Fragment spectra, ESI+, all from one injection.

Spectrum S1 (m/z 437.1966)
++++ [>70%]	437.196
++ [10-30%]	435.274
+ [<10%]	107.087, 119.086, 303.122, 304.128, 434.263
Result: Tentative composition C24H30NaO6+. A better scan would help confirm this. RT 6.4 min.

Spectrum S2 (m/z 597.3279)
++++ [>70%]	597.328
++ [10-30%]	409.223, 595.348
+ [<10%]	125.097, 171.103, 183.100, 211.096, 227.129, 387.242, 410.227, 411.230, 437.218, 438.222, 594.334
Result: Tentative composition C29H50NaO11+. RT 6.3 min.
Peak assignments: 597.328 precursor; 437.218 C21H34NaO8+; 183.100 C8H16NaO3+; 171.103 C9H15O3+; 125.097 C8H13O+

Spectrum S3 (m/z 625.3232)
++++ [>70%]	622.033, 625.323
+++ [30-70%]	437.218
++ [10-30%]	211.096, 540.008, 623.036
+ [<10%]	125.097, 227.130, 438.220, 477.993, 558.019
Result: Composition C30H50NaO12+; not identified further. RT 6.4 min.

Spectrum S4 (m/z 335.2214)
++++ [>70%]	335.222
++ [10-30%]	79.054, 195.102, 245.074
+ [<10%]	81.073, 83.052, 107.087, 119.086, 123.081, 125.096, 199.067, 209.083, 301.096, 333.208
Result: Tentative composition C20H31O4+. A better scan would help confirm this. RT 6.3 min.

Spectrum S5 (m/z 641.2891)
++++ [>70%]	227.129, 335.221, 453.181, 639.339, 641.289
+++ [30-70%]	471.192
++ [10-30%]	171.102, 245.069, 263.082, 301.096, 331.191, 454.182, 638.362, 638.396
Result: Unassigned. RT 6.4 min.

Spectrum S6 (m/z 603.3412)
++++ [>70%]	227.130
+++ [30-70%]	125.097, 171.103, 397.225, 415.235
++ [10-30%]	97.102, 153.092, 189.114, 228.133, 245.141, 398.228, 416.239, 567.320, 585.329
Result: Tentative composition C30H51O12+. RT 6.4 min.
Peak assignments: 585.329 C30H49O11+ loss of H2O; 567.320 C30H47O10+ loss of 2 H2O; 415.235 C21H35O8+; 397.225 C21H33O7+; 245.141 C12H21O5+; 227.130 C12H19O4+; 189.114 C9H17O4+; 171.103 C9H15O3+; 153.092 C9H13O2+; 125.097 C8H13O+; 97.102 C7H13+

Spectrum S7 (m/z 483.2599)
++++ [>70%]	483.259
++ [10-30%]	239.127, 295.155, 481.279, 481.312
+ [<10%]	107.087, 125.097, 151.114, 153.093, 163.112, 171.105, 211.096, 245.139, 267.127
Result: C23H40NaO9+; most likely C23H40O9 as [M+Na]+. No structure assigned. Class: Glycerolipids. Confidence 0.95. RT 6.3 min.
Peak assignments: 483.259 precursor; 267.127 C14H19O5+; 153.093 C9H13O2+; 151.114 C10H15O+; 125.097 C8H13O+; 107.087 C8H11+

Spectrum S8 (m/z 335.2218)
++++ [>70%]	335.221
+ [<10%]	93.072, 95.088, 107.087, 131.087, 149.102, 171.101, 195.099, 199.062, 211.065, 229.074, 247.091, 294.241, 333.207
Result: Tentative composition C20H31O4+. A better scan would help confirm this. RT 6.4 min.

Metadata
Organism: Homo sapiens
MS platform: maXis
Preparation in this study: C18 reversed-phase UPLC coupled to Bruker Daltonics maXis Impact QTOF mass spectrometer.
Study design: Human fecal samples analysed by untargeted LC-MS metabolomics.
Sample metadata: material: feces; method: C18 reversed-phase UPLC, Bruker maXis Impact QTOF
Dataset: ONR - Human- QTOF
MassIVE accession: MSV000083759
